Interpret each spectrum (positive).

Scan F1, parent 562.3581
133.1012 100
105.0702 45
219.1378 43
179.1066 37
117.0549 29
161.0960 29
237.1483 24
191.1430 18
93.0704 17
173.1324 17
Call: Ion C28H52NO10+, likely [M+NH4]+ of C28H48O10; structure open. Observed at 567 s.
Peaks:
m/z 93.0704 C7H9+
m/z 105.0702 C8H9+
m/z 117.0549 C5H9O3+
m/z 133.1012 C10H13+
m/z 161.0960 C11H13O+
m/z 173.1324 C13H17+
m/z 179.1066 C11H15O2+
m/z 191.1430 C13H19O+
m/z 219.1378 C14H19O2+
m/z 237.1483 C14H21O3+

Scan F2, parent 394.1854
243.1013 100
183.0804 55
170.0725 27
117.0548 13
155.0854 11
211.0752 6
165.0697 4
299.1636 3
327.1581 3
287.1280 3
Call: Ion C20H28NO7+, likely [M+NH4]+ of C20H24O7; structure open. Observed at 570 s.
Peaks:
m/z 117.0548 C5H9O3+
m/z 155.0854 C12H11+
m/z 165.0697 C13H9+
m/z 170.0725 C12H10O+•
m/z 183.0804 C13H11O+
m/z 211.0752 C14H11O2+
m/z 243.1013 C15H15O3+

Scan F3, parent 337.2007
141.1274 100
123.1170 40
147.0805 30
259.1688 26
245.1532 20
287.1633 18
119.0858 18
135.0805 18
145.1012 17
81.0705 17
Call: Ion C19H29O5+, likely [M+H]+ of C19H28O5; structure open. Observed at 567 s.
Peaks:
m/z 81.0705 C6H9+
m/z 119.0858 C9H11+
m/z 123.1170 C9H15+
m/z 135.0805 C9H11O+
m/z 141.1274 C9H17O+
m/z 145.1012 C11H13+
m/z 147.0805 C10H11O+
m/z 245.1532 C16H21O2+ (loss of C3H8O3)
m/z 259.1688 C17H23O2+ (loss of C2H6O3)

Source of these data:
Source given for the study: environmental samples
Acquired on: Q Exactive
Preparation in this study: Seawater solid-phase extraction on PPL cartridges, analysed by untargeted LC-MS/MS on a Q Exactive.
Extract: PPL solid-phase extraction
Material: coastal sea water DOM
Data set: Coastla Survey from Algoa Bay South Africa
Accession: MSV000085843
